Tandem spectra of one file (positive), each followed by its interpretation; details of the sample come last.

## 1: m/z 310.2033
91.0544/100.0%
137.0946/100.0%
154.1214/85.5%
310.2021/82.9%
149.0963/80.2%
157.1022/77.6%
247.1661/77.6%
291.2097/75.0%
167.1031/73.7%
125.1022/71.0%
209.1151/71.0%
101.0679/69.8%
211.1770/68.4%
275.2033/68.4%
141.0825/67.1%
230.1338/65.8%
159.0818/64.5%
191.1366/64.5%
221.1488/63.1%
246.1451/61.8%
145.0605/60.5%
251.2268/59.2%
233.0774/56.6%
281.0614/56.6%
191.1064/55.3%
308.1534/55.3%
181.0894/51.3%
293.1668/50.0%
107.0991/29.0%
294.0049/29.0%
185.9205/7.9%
Ranked ion formulas (unconfirmed): C17H28NO4+, score 0.10. Fragments with one fitting formula: 91.0544 C7H7+. Commonly read as 91.0544 (benzyl or tropylium), though other structures fit. Elutes at 4.1 min.

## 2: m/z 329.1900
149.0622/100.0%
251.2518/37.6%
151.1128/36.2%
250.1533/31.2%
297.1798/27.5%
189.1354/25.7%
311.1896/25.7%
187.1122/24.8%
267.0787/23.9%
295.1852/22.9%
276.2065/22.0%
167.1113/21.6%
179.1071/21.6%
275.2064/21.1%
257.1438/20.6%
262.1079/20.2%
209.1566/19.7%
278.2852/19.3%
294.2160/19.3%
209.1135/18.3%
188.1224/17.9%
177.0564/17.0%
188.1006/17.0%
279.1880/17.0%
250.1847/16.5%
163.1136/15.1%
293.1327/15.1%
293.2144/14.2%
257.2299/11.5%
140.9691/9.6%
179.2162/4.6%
Precursor loses HCl to 293.2144. Fragments with one fitting formula: 151.1128 C10H15O+. Elutes at 4.2 min.

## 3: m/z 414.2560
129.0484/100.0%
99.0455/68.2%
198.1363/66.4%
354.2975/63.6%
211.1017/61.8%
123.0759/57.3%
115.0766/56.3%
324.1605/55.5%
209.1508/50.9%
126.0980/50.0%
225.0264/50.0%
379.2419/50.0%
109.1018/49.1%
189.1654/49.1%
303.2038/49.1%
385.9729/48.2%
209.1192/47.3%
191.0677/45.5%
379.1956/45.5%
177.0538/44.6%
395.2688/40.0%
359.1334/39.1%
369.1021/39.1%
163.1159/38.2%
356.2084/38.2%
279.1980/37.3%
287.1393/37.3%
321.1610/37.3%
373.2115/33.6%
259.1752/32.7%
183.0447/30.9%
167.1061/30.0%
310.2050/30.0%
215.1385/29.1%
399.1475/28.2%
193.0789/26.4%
Fragments with one fitting formula: 115.0766 C6H11O2+, 109.1018 C8H13+. Elutes at 4.2 min.

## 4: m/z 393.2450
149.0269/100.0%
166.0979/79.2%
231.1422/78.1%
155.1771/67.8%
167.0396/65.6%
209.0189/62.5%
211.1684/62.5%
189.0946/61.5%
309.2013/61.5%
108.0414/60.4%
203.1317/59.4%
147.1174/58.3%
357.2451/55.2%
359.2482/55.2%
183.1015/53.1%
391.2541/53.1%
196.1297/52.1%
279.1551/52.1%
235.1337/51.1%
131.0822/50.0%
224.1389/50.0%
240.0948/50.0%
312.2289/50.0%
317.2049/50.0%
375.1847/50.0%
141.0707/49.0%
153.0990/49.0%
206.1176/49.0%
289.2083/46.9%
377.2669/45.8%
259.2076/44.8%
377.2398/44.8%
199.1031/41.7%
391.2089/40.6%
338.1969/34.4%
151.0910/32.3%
Fragments with one fitting formula: 147.1174 C11H15+, 141.0707 C11H9+. Elutes at 4.3 min.

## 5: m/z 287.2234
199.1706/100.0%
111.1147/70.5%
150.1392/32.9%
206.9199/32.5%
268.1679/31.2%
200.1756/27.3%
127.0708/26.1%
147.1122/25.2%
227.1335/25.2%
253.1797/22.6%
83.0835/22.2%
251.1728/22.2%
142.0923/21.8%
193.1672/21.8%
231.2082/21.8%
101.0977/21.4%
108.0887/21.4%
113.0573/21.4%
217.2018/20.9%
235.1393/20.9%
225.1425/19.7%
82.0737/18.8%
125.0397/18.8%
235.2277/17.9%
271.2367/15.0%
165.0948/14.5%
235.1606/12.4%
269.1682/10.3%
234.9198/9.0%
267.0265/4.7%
Best ion formula, uncertain: C16H31O4+. Some main peaks are unassigned, so the spectrum may be mixed. Elutes at 4.4 min.

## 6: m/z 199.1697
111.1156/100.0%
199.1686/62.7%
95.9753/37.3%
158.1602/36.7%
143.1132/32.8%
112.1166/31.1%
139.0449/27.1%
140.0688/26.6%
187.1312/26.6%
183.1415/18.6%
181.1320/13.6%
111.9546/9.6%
Best ion formula, uncertain: C12H23O2+. Some main peaks are unassigned, so the spectrum may be mixed. Elutes at 4.6 min.

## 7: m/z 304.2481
199.1705/100.0% (C12H23O2+)
111.1172/87.7% (C8H15+)
200.1763/17.7%
267.2518/17.5%
112.1174/15.5%
207.2207/12.9%
266.2484/12.7%
234.2322/11.8%
82.1135/10.4%
284.2619/10.0%
285.2711/9.4%
109.0646/8.9% (C7H9O+)
275.1242/8.9%
184.1736/8.6%
286.1871/8.6%
156.0773/8.5%
211.0442/8.5%
86.0562/7.9%
240.9766/7.9%
115.1108/7.7% (C7H15O+)
201.1760/7.7%
302.2744/7.5%
237.2463/7.4%
266.2836/7.4%
83.0855/7.3% (C6H11+)
137.0597/7.3% (C8H9O2+)
288.2302/7.0%
239.0425/6.8%
113.0554/6.6%
189.9841/6.4%
269.2405/6.3%
287.2239/6.0% (C16H31O4+ (loss of NH3))
263.9466/5.9%
236.2296/5.7%
108.1178/5.6%
249.2395/5.6%
Best ion formula, uncertain: C16H34NO4+. Confidence 0.66. Elutes at 4.7 min.
Ranked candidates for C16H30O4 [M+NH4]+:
2,2,4-Trimethyl-1,3-pentadienol diisobutyrate, CC(C)C(=O)OCC(C)(C)C(OC(=O)C(C)C)C(C)C, p=30%
something else, p=70%

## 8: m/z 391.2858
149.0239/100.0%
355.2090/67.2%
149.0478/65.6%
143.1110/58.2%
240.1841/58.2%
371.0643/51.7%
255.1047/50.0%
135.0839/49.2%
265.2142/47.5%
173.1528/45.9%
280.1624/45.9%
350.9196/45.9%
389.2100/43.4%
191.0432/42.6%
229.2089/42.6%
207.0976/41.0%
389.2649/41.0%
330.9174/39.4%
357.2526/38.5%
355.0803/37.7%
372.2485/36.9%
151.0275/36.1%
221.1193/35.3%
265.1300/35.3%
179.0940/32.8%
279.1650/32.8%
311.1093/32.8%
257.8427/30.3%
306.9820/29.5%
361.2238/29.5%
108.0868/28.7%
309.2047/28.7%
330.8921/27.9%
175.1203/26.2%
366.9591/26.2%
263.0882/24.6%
Best ion formula, uncertain: C24H39O4+. Some main peaks are unassigned, so the spectrum may be mixed. Elutes at 5.1 min.

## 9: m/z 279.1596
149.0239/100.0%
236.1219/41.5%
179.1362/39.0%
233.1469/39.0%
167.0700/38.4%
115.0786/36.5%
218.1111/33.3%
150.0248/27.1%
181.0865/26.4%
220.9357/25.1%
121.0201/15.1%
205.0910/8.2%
Likely formula C16H22O4 ([M+H]+, ion C16H23O4+). Elutes at 5.2 min.

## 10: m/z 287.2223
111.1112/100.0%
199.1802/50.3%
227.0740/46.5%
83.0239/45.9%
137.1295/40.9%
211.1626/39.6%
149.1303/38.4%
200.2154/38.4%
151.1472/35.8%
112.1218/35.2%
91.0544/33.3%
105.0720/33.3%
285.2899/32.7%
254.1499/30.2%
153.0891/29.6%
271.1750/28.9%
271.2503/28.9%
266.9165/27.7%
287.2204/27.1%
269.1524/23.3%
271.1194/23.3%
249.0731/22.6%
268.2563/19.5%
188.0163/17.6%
Best ion formula, uncertain: C16H31O4+. A better scan would help confirm this. Some main peaks are unassigned, so the spectrum may be mixed. Elutes at 5.3 min.

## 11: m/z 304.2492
111.1163/100.0% (C8H15+)
199.1698/82.3% (C12H23O2+)
200.1749/30.9%
115.0851/13.8%
112.1221/13.4%
111.0918/11.7%
261.1313/10.6%
113.0564/10.4%
145.0198/9.9%
111.9231/9.7%
127.1427/9.7%
263.0848/9.5%
197.1805/8.9%
287.2338/8.7%
289.2859/8.7%
284.2029/8.2%
287.2641/8.2%
286.2038/7.8%
120.9525/7.4%
289.2250/6.5%
205.0201/6.3%
287.2068/5.9%
249.2236/5.8%
302.7195/4.3%
201.8021/3.3%
Best ion formula, uncertain: C16H34NO4+. Confidence 0.66. Elutes at 5.4 min.
Ranked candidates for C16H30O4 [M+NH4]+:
2,2,4-Trimethyl-1,3-pentadienol diisobutyrate, CC(C)C(=O)OCC(C)(C)C(OC(=O)C(C)C)C(C)C, p=30%
something else, p=70%

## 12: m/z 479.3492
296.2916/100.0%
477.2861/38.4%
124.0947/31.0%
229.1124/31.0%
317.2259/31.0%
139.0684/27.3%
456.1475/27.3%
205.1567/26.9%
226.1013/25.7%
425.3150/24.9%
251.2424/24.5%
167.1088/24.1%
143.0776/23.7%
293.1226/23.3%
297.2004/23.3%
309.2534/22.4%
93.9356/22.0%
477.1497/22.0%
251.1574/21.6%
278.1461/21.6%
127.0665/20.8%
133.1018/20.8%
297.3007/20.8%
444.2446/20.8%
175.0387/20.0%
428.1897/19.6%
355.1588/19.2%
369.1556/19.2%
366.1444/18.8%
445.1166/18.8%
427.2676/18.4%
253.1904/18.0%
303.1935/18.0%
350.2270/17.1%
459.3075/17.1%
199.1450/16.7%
Precursor loses 3 H2O to 425.3150. Fragments with one fitting formula: 133.1018 C10H13+. Elutes at 5.9 min.

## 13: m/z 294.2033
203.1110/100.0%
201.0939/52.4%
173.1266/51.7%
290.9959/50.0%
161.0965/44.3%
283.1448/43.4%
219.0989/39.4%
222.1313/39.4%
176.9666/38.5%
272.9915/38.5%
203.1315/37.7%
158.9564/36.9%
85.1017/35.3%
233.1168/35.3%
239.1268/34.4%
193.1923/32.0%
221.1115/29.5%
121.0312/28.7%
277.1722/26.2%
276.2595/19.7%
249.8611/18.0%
Best ion formula, uncertain: C15H29NNaO3+. Another ion of the same compound would help confirm this. Some main peaks are unassigned, so the spectrum may be mixed. Elutes at 6.1 min.

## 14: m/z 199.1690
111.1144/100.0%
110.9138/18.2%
Best ion formula, uncertain: C12H23O2+. Possibly formed in the source. Elutes at 6.3 min.

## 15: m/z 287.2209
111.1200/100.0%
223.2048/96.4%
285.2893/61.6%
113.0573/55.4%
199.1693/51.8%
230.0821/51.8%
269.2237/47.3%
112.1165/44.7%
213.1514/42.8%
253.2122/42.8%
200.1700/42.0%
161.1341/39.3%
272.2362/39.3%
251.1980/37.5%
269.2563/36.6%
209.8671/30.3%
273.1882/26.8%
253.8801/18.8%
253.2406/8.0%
Best ion formula, uncertain: C16H31O4+. Another ion of the same compound would help confirm this. Some main peaks are unassigned, so the spectrum may be mixed. Elutes at 6.5 min.

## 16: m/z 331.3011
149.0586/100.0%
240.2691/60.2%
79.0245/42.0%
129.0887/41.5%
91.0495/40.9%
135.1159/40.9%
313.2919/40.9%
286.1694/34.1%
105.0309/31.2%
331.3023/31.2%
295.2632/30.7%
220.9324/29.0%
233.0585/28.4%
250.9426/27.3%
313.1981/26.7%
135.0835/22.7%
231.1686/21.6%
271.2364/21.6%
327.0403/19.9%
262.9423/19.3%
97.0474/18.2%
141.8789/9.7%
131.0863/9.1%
Precursor loses H2O to 313.2919. Fragments with one fitting formula: 131.0863 C10H11+. Elutes at 6.6 min.

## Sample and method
Organism or sample type: Homo sapiens
Acquired on: maXis
Study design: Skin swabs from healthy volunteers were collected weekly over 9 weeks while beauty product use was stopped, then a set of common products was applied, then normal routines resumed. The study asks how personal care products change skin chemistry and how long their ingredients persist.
This injection: material: skin swab, Foot; time: week 3.5; clinical group: healthy; treatment: no beauty products; method: C18 positive ESI, maXis Q-TOF
Dataset: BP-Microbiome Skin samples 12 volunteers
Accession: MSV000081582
